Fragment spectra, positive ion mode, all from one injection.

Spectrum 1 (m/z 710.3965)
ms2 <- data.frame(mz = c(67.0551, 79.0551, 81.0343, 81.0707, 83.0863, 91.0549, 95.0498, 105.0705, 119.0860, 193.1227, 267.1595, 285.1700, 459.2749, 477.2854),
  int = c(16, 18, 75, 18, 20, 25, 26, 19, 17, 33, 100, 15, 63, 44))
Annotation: By mass alone: 119.0860 C9H11+, 105.0705 C8H9+, 95.0498 C6H7O+, 91.0549 C7H7+, 83.0863 C6H11+, 81.0707 C6H9+. Often a marker: 91.0549 (benzyl or tropylium); isomers are possible. Collision energy 27.5.

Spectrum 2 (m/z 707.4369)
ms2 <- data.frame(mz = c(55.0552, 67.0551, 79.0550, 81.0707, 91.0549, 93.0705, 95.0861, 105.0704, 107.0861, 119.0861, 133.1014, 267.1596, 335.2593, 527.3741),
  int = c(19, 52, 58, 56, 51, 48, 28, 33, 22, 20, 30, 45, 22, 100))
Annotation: Ion formula probably C39H63O11+. (p = 0.81). Collision energy 27.5.
Peak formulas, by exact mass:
527.3741 C33H51O5+
335.2593 C21H35O3+
267.1596 C15H23O4+
133.1014 C10H13+
119.0861 C9H11+
107.0861 C8H11+
105.0704 C8H9+
95.0861 C7H11+
93.0705 C7H9+
91.0549 C7H7+
81.0707 C6H9+
79.0550 C6H7+
67.0551 C5H7+
55.0552 C4H7+

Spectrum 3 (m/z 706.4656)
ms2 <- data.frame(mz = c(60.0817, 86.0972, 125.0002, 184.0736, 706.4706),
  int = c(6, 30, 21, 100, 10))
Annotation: Ion formula C36H69NO10P+; adduct and structure open. Likely class: Glycerophospholipids. (p = 0.98). Collision energy 27.5.
Peak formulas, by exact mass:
706.4706 precursor
184.0736 C5H15NO4P+
125.0002 C2H6O4P+
86.0972 C5H12N+
60.0817 C3H10N+

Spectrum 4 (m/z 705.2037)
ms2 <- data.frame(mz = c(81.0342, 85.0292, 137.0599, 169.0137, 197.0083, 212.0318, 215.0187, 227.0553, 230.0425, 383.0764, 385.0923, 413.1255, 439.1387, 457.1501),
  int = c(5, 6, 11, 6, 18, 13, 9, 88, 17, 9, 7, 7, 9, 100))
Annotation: C33H37O17+; most likely C33H36O17 as [M+H]+. No structure assigned. (p = 0.85). Collision energy 27.5.
Peak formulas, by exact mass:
457.1501 C24H25O9+
439.1387 C24H23O8+
413.1255 C22H21O8+
385.0923 C20H17O8+
383.0764 C20H15O8+
230.0425 C9H10O7+•
227.0553 C10H11O6+
215.0187 C8H7O7+
212.0318 C9H8O6+•
197.0083 C8H5O6+
169.0137 C7H5O5+
137.0599 C8H9O2+
85.0292 C4H5O2+
81.0342 C5H5O+

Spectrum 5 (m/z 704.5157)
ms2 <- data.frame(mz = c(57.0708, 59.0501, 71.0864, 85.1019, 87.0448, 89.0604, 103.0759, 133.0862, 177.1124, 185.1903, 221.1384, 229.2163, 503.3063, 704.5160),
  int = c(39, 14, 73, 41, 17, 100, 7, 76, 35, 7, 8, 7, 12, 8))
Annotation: [M+NH4]+ of C34H70O13; a weak lead is CCCCCCCCCCOCCOCCOCCOCCOCCOCCOCCOCCOCCOCCOCCOCCO or something close to it. Likely class: Organooxygen compounds. (p = 0.56). Collision energy 27.5.
Peak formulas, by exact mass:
704.5160 precursor
503.3063 C22H47O12+
229.2163 C14H29O2+
221.1384 C10H21O5+
185.1903 C12H25O+
177.1124 C8H17O4+
133.0862 C6H13O3+
103.0759 C5H11O2+
89.0604 C4H9O2+
87.0448 C4H7O2+
85.1019 C6H13+
71.0864 C5H11+
59.0501 C3H7O+
57.0708 C4H9+
Ranked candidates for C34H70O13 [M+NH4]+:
CCCCCCCCCCOCCOCCOCCOCCOCCOCCOCCOCCOCCOCCOCCOCCO 0.56
other 0.44

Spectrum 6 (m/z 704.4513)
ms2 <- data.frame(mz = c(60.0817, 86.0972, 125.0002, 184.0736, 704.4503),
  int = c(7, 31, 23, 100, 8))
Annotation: Tentatively the lipid PC 28:3;O2 (C36H66NO10P, [M+H]+). (p = 0.66). Collision energy 27.5.
Peak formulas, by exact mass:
704.4503 precursor
184.0736 C5H15NO4P+
125.0002 C2H6O4P+
86.0972 C5H12N+
60.0817 C3H10N+

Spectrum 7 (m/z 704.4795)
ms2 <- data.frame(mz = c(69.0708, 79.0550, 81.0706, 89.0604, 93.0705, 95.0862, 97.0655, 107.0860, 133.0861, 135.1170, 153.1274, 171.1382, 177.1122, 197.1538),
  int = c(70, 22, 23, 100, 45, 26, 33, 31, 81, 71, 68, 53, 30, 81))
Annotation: Formula candidates: C33H70NO14+, score 0.34. By mass alone: 171.1382 C10H19O2+, 153.1274 C10H17O+, 135.1170 C10H15+, 133.0861 C6H13O3+, 107.0860 C8H11+, 97.0655 C6H9O+, 95.0862 C7H11+, 93.0705 C7H9+, 89.0604 C4H9O2+, 81.0706 C6H9+, 79.0550 C6H7+. Often a marker: 133.0861 (polyethylene glycol unit), 89.0604 (polyethylene glycol unit); isomers are possible. Collision energy 27.5.

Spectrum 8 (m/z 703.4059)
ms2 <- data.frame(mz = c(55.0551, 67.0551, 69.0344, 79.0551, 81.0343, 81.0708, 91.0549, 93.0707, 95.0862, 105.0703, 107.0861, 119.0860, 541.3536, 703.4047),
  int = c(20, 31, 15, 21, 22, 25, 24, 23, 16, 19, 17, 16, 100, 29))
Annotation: Neutral losses: C6H10O5 to 541.3536. By mass alone: 119.0860 C9H11+, 107.0861 C8H11+, 105.0703 C8H9+, 95.0862 C7H11+, 93.0707 C7H9+, 91.0549 C7H7+. Often a marker: 91.0549 (benzyl or tropylium); isomers are possible. Collision energy 27.5.

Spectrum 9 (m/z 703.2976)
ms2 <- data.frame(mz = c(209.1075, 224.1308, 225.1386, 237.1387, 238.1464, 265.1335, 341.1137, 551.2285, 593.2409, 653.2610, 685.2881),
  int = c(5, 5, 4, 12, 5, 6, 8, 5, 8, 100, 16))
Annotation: C37H43N4O10+; most likely C37H42N4O10 as [M+H]+. No structure assigned. (p = 0.73). Collision energy 27.5.
Peak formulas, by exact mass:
685.2881 C37H41N4O9+ (H2O lost)
653.2610 C36H37N4O8+ (CH6O2 lost)
341.1137 C18H17N2O5+
265.1335 C17H17N2O+
237.1387 C16H17N2+
225.1386 C15H17N2+
209.1075 C14H13N2+
Ranked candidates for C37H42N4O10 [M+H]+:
CCC1c2cc3[nH]c(c(C(=O)C(=O)OC)c4nc(cc5[nH]c(cc(n2)C1C)c(C(C)=O)c5C)C(C)(O)C4(O)CCC(=O)OC)c(C(=O)OC)c3C 0.16
CCC1(O)c2cc3[nH]c(c(C(=O)C(=O)OC)c4nc(cc5[nH]c(cc(n2)C1(C)O)c(C(C)=O)c5C)C(C)C4CCC(=O)OC)c(C(=O)OC)c3C 0.10
other 0.74

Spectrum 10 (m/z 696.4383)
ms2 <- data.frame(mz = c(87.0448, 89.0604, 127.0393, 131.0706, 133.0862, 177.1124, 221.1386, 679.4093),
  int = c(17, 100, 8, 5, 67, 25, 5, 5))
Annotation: [M+NH4]+ of C30H62O16, probably HO-PEG15-OH, OCCOCCOCCOCCOCCOCCOCCOCCOCCOCCOCCOCCOCCOCCOCCO. Likely class: Organooxygen compounds. (p = 0.88). Collision energy 27.5.
Peak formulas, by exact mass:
221.1386 C10H21O5+ from *CCOCCOCCOCCOCCO
177.1124 C8H17O4+ from *CCOCCOCCOCCO
133.0862 C6H13O3+ from *CCOCCOCCO
131.0706 C6H11O3+
127.0393 C6H7O3+
89.0604 C4H9O2+ from *CCOCCO
87.0448 C4H7O2+
Ranked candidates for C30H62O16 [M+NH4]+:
HO-PEG15-OH, OCCOCCOCCOCCOCCOCCOCCOCCOCCOCCOCCOCCOCCOCCOCCO 0.88
other 0.12

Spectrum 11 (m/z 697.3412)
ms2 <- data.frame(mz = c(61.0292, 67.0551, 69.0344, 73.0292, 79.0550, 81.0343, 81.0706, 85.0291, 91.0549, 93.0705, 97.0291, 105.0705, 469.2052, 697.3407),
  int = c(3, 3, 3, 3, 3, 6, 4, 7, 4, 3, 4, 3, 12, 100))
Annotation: Tentatively the lipid MGDG 24:4;O4 (C33H54O14, [M+Na]+). (p = 0.52). Collision energy 27.5.
Peak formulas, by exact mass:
697.3407 precursor
469.2052 C21H34NaO10+
105.0705 C8H9+
97.0291 C5H5O2+
93.0705 C7H9+
91.0549 C7H7+
85.0291 C4H5O2+
81.0706 C6H9+
81.0343 C5H5O+
79.0550 C6H7+
73.0292 C3H5O2+
69.0344 C4H5O+
67.0551 C5H7+
61.0292 C2H5O2+

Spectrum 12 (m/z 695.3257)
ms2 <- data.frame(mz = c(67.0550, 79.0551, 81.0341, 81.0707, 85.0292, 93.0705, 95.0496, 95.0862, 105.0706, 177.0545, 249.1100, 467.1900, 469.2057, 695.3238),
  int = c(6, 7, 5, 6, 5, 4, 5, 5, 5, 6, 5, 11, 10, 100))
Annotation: Ion formula probably C33H52NaO14+. (p = 0.57). Collision energy 27.5.
Peak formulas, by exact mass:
695.3238 precursor
469.2057 C21H34NaO10+
467.1900 C21H32NaO10+
249.1100 C12H18NaO4+
177.0545 C10H9O3+
105.0706 C8H9+
95.0862 C7H11+
95.0496 C6H7O+
93.0705 C7H9+
85.0292 C4H5O2+
81.0707 C6H9+
81.0341 C5H5O+
79.0551 C6H7+
67.0550 C5H7+

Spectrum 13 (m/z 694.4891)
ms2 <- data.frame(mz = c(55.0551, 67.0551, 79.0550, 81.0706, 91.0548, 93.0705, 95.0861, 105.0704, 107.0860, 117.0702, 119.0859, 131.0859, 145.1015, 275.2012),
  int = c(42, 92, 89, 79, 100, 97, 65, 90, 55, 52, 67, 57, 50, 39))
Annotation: By mass alone: 145.1015 C11H13+, 131.0859 C10H11+, 119.0859 C9H11+, 117.0702 C9H9+, 107.0860 C8H11+, 105.0704 C8H9+, 95.0861 C7H11+, 93.0705 C7H9+, 91.0548 C7H7+, 81.0706 C6H9+. Often a marker: 91.0548 (benzyl or tropylium); isomers are possible. Collision energy 27.5.

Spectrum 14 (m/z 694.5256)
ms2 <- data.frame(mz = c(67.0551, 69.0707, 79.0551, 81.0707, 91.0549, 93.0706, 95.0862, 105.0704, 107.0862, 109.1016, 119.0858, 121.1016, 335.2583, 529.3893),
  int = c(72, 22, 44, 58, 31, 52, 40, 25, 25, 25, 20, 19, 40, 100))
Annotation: By mass alone: 121.1016 C9H13+, 119.0858 C9H11+, 109.1016 C8H13+, 107.0862 C8H11+, 105.0704 C8H9+, 95.0862 C7H11+, 93.0706 C7H9+, 91.0549 C7H7+, 81.0707 C6H9+. Often a marker: 91.0549 (benzyl or tropylium); isomers are possible. Collision energy 27.5.

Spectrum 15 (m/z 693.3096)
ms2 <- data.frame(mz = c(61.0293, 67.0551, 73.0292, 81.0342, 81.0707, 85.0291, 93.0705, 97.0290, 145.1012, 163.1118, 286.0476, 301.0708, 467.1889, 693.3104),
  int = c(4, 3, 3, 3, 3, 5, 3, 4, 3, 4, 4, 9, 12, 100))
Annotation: Formula candidates: C33H50NaO14+, score 0.11. By mass alone: 163.1118 C11H15O+, 145.1012 C11H13+, 97.0290 C5H5O2+, 93.0705 C7H9+, 85.0291 C4H5O2+, 81.0342 C5H5O+. Collision energy 27.5.
